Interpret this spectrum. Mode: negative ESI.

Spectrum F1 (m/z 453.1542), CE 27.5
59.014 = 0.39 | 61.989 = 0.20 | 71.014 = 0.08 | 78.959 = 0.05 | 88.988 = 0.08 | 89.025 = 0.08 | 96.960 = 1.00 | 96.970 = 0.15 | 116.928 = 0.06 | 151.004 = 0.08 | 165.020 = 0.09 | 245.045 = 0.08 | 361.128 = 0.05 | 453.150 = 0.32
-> Fragments with one fitting formula: 89.025 C3H5O3-, 71.014 C3H3O2-, 59.014 C2H3O2-. Formula candidates: C17H29N2O10S-, score 0.10.

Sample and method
Study organism: Cercis glabra
Mass spectrometer: Q Exactive
Study: Reference metabolome of Cercis glabra, several tissues, redundant spectra removed
